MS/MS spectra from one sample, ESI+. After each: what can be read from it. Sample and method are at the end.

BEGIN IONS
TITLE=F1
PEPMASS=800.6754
161.133 39 C12H17+
501.393 143 C32H53O4+
520.509 13
527.409 247 C34H55O4+
577.518 652 C37H69O4+
800.677 999 precursor
END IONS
Best ion formula, uncertain: C50H90NO6+. tR 577 s.

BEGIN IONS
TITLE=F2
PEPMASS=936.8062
59.064 51
88.113 999
575.502 437 C37H67O4+
577.527 127
599.506 76 C39H67O4+
601.517 498 C39H69O4+
603.538 86
604.541 82
605.530 80 C42H69O2+
605.556 241
617.523 106
619.531 53 C39H71O5+
625.520 410 C41H69O4+
627.531 79 C41H71O4+
635.529 57 C39H71O6+
637.481 83 C41H65O5+
901.732 101
901.771 67 C60H101O5+ loss of H2O + NH3
901.794 74
901.831 54
919.732 309
919.812 50
921.746 71
END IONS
Best ion formula, uncertain: C60H106NO6+. A better scan would help confirm this. (p = 0.84). tR 578 s.

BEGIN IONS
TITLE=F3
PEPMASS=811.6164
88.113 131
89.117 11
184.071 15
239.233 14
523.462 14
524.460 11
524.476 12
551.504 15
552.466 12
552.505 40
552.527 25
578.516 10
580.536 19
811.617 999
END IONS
Best ion formula, uncertain: C49H88KO6+. This ion alone may not settle the call. tR 579 s.

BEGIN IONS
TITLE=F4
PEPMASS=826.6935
161.133 32 C12H17+
525.393 112 C34H53O4+
527.411 126 C34H55O4+
529.424 78 C34H57O4+
603.532 522 C39H71O4+
809.767 26
821.668 23
826.689 999 precursor
END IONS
Best ion formula, uncertain: C52H92NO6+. tR 579 s.

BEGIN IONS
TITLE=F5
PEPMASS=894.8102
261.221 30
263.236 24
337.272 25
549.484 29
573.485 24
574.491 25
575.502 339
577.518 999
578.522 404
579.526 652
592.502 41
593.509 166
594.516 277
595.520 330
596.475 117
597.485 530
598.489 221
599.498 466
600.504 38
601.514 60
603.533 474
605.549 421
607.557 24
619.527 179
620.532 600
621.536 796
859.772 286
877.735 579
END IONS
Best ion formula, uncertain: C55H108NO7+. tR 580 s.

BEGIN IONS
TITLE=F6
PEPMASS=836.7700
88.114 266
100.113 7
313.277 8
523.472 44 C33H63O4+
535.459 6
545.452 7
549.489 28 C35H65O4+
551.503 85 C35H67O4+
563.475 11
576.500 6
577.517 115 C37H69O4+
579.533 49 C37H71O4+
605.551 73 C39H73O4+
633.594 8
651.533 6
819.707 24
834.109 9
836.766 999 precursor
END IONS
Ion formula C52H102NO6+; adduct and structure open. Class: Glycerolipids. (p = 0.99). tR 590 s.

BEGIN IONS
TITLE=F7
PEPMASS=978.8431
88.114 10
100.113 21 C6H14N+
102.129 118 C6H16N+
116.143 15 C7H18N+
577.514 8
605.547 6 C39H73O4+
661.585 11
687.639 5
978.847 999 precursor
END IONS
Best ion formula, uncertain: C63H112NO6+. A better scan would help confirm this. (p = 0.73). tR 596 s.

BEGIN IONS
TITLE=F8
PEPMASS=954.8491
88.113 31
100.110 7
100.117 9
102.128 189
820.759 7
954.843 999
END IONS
Best ion formula, uncertain: C61H112NO6+. Class: Glycerolipids. (p = 0.73). tR 603 s.

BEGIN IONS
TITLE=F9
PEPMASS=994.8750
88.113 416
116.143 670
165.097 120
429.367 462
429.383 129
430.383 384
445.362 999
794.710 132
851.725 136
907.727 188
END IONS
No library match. No formula scored well. Fragments with one fitting formula: 116.143 C7H18N+, 88.113 C5H14N+. tR 604 s.

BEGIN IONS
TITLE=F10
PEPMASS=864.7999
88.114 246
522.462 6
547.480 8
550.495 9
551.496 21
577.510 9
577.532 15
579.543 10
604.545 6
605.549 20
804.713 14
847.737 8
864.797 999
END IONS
Ion formula C54H106NO6+; adduct and structure open. A better scan would help confirm this. tR 605 s.

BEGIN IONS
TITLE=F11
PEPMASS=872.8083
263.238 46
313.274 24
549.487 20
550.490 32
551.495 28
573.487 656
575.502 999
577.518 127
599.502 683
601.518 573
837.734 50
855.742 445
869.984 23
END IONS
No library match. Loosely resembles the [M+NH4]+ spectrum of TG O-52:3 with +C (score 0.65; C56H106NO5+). No formula scored well. tR 605 s.

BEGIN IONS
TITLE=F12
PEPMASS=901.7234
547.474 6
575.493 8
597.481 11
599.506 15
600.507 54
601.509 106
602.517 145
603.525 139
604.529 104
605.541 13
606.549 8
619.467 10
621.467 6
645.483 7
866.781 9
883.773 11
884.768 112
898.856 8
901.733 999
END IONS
Ion formula C57H98NaO6+; adduct and structure open. This ion alone may not settle the call. tR 606 s.

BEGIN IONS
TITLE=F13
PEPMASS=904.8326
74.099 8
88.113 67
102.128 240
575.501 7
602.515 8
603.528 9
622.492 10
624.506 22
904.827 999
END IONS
Best ion formula, uncertain: C57H110NO6+. (p = 0.86). tR 608 s.

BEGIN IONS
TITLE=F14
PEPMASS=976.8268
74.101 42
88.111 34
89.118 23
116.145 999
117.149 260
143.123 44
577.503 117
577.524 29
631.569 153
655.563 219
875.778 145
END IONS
Best ion formula, uncertain: C63H110NO6+. tR 631 s.

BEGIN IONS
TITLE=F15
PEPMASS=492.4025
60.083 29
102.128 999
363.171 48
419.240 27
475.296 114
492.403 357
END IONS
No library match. Candidate ion formulas, none certain: C30H54NO4+ (50% of fragment height). Fragments with one fitting formula: 102.128 C6H16N+. tR 645 s.

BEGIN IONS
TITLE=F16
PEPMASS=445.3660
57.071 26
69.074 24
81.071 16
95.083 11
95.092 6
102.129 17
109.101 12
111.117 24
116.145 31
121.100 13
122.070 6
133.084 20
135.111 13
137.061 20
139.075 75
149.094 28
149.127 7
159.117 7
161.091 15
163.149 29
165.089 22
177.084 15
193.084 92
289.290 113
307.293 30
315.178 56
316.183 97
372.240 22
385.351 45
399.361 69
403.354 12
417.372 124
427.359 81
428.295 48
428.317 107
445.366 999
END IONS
Best ion formula, uncertain: C29H49O3+. tR 658 s.

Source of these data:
Organism or sample type: Homo sapiens
Method: QTOF positive mode
Material: subcutaneous adipose tissue
Treatment: before acute exercise
Dataset: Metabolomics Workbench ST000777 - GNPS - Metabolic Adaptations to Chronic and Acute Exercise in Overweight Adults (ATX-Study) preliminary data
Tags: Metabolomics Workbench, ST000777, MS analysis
